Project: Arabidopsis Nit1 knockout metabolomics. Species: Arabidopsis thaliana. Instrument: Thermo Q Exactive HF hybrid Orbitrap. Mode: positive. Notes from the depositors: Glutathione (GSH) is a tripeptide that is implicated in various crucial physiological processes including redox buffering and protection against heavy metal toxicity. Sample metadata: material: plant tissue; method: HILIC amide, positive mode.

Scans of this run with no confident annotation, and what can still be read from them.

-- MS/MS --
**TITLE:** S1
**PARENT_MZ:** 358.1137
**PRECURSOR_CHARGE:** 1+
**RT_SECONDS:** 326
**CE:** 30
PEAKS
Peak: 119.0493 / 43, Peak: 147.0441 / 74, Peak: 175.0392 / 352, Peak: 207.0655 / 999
[M+NH4]+ of C15H16O9; best candidate, uncertain: Sinapoyl malate, COc1cc(C=CC(=O)OC(CC(=O)O)C(=O)O)cc(OC)c1O.
Fragment ions: m/z 119.0493 C8H7O+; m/z 147.0441 C9H7O2+; m/z 175.0392 C10H7O3+ loss of C5H13NO6; m/z 207.0655 C11H11O4+ loss of C4H9NO5
Ranked candidates for C15H16O9 [M+NH4]+: Sinapoyl malate, COc1cc(C=CC(=O)OC(CC(=O)O)C(=O)O)cc(OC)c1O: 55%; none of these: 45%

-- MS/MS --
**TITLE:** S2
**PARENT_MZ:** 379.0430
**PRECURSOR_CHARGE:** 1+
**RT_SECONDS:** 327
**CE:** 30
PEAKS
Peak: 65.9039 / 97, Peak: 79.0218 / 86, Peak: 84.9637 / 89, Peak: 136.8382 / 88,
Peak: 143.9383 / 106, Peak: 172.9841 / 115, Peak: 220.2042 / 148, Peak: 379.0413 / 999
The ion is C15H16KO9+. Another ion of the same compound would help confirm this.

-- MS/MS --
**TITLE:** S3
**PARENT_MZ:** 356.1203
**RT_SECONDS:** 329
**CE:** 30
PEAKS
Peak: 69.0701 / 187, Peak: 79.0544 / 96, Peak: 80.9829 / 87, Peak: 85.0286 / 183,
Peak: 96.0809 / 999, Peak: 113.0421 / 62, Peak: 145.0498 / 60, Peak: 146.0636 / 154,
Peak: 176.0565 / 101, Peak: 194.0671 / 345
[M+H]+ of C13H25NO6S2, probably 5-Methylthiopentyldesulfoglucosinolate, CSCCCCCC(=NO)SC1OC(CO)C(O)C(O)C1O. Likely class: Organooxygen compounds.
Fragment ions: m/z 69.0701 C5H9+; m/z 79.0544 C6H7+; m/z 85.0286 C4H5O2+; m/z 96.0809 C6H10N+; m/z 113.0421 C6H9S+; m/z 145.0498 C6H9O4+; m/z 146.0636 C6H12NOS+; m/z 176.0565 C7H14NS2+ loss of C6H12O6; m/z 194.0671 C7H16NOS2+ (*SC(CCCCCSC)=NO)
Ranked candidates for C13H25NO6S2 [M+H]+: 5-Methylthiopentyldesulfoglucosinolate, CSCCCCCC(=NO)SC1OC(CO)C(O)C(O)C1O: 70%; C[S+]([O-])CCCCCC(=N)SC1OC(CO)C(O)C(O)C1O: 4%; none of these: 26%

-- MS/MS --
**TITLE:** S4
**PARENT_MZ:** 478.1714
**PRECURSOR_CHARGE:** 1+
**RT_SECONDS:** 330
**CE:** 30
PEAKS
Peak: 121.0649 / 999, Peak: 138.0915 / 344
Tentative composition C23H28NO10+.
Fragment ions: m/z 121.0649 C8H9O+; m/z 138.0915 C8H12NO+

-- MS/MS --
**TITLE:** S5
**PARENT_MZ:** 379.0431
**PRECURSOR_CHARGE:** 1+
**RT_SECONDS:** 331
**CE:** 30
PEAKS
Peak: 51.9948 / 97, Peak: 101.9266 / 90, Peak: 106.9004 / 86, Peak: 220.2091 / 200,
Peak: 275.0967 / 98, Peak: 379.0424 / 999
The ion is C15H16KO9+. Another ion of the same compound would help confirm this.

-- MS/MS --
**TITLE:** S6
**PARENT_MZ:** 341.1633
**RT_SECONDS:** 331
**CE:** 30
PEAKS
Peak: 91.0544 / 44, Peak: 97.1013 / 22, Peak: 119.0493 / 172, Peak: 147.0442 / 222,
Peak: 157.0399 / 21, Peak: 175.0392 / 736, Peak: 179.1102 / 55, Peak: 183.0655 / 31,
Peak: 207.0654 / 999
Candidate ion formulas, none certain: C16H26N2O4P+, score 0.13. The spectrum may be mixed.

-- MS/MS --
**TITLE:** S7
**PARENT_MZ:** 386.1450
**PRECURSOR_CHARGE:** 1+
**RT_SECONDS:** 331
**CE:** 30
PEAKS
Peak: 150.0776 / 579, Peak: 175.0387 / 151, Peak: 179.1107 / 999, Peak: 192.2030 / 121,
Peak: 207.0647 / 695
The ion is C17H24NO9+. A better scan would help confirm this.

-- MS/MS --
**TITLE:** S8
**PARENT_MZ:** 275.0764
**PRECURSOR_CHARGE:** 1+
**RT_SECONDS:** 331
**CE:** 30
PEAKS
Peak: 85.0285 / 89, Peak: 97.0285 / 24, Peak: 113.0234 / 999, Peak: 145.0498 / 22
Tentatively Erigeroside, O=c1ccocc1OC1OC(CO)C(O)C(O)C1O or a related isomer (C11H14O8, [M+H]+). Likely class: Organooxygen compounds.
Fragment ions: m/z 85.0285 C4H5O2+ loss of C7H10O6; m/z 113.0234 C5H5O3+ loss of C6H10O5
Ranked candidates for C11H14O8 [M+H]+: Erigeroside, O=c1ccocc1OC1OC(CO)C(O)C(O)C1O: 54%; none of these: 46%

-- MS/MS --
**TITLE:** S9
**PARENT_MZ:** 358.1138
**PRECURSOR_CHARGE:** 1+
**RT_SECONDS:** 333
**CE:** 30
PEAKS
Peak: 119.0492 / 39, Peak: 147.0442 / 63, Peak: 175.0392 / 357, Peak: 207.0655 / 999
[M+NH4]+ of C15H16O9; best candidate, uncertain: Sinapoyl malate, COc1cc(C=CC(=O)OC(CC(=O)O)C(=O)O)cc(OC)c1O. Likely class: Cinnamic acids and derivatives.
Fragment ions: m/z 147.0442 C9H7O2+; m/z 175.0392 C10H7O3+ loss of C5H13NO6; m/z 207.0655 C11H11O4+ loss of C4H9NO5
Ranked candidates for C15H16O9 [M+NH4]+: Sinapoyl malate, COc1cc(C=CC(=O)OC(CC(=O)O)C(=O)O)cc(OC)c1O: 55%; none of these: 45%

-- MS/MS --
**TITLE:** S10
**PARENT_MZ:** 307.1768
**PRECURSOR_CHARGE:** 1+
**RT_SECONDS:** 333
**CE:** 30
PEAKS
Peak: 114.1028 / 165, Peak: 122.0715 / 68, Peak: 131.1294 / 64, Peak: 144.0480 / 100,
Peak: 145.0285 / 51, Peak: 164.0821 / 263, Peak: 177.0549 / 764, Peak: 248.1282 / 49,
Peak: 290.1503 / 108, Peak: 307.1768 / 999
[M+H]+ of C15H22N4O3; best candidate, uncertain: Feruloyl agmatine, COc1cc(C=CC(=O)NCCCCNC(=N)N)ccc1O. Likely class: Cinnamic acids and derivatives.
Fragment ions: m/z 114.1028 C5H12N3+ loss of C10H11NO3; m/z 122.0715 C6H8N3+ loss of C9H15NO3; m/z 131.1294 C5H15N4+ loss of C10H8O3; m/z 145.0285 C9H5O2+ loss of C6H18N4O; m/z 164.0821 C8H10N3O+ loss of C7H13NO2; m/z 177.0549 C10H9O3+ loss of C5H14N4; m/z 248.1282 C14H18NO3+ loss of CH5N3; m/z 290.1503 C15H20N3O3+ loss of NH3; m/z 307.1768 C15H23N4O3+ precursor
Ranked candidates for C15H22N4O3 [M+H]+: Feruloyl agmatine, COc1cc(C=CC(=O)NCCCCNC(=N)N)ccc1O: 57%; COc1cc(C=CC(=O)NC(N)=NCCCCN)ccc1O: 3%; none of these: 40%

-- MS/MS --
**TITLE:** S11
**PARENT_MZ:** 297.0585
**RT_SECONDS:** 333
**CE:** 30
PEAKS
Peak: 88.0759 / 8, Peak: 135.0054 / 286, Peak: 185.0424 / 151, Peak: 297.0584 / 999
C11H14NaO8+; most likely C11H14O8 as [M+Na]+. No structure assigned.
Fragment ions: m/z 135.0054 C5H4NaO3+ loss of C6H10O5; m/z 185.0424 C6H10NaO5+ loss of C5H4O3; m/z 297.0584 C11H14NaO8+ precursor
Ranked candidates for C11H14O8 [M+Na]+: Erigeroside, O=c1ccocc1OC1OC(CO)C(O)C(O)C1O: 41%; none of these: 59%

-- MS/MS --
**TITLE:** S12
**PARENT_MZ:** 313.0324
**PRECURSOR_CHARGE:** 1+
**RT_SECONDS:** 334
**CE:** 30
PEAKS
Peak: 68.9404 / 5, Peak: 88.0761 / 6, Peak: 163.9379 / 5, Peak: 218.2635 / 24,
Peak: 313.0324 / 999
The ion is C11H14KO8+. Another ion of the same compound would help confirm this.

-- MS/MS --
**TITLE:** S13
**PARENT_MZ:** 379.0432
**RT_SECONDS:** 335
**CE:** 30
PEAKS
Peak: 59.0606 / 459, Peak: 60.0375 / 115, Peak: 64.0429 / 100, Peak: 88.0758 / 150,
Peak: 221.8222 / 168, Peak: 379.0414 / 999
The ion is C15H16KO9+. Another ion of the same compound would help confirm this.

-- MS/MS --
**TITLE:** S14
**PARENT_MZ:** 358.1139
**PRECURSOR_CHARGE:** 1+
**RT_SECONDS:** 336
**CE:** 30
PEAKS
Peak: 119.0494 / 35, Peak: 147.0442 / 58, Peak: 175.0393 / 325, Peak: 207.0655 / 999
[M+NH4]+ of C15H16O9; best candidate, uncertain: Sinapoyl malate, COc1cc(C=CC(=O)OC(CC(=O)O)C(=O)O)cc(OC)c1O. Likely class: Cinnamic acids and derivatives.
Fragment ions: m/z 147.0442 C9H7O2+; m/z 175.0393 C10H7O3+ loss of C5H13NO6; m/z 207.0655 C11H11O4+ loss of C4H9NO5
Ranked candidates for C15H16O9 [M+NH4]+: Sinapoyl malate, COc1cc(C=CC(=O)OC(CC(=O)O)C(=O)O)cc(OC)c1O: 55%; none of these: 45%

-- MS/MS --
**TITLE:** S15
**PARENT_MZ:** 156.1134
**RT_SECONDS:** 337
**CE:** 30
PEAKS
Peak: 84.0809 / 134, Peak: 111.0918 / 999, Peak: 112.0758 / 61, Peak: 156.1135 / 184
C7H14N3O+; most likely C7H13N3O as [M+H]+. No structure assigned. Likely class: Carboxylic acids and derivatives.
Fragment ions: m/z 84.0809 C5H10N+ loss of C2H4N2O; m/z 111.0918 C6H11N2+ loss of CH3NO; m/z 112.0758 C6H10NO+ loss of CH4N2; m/z 156.1135 C7H14N3O+ precursor
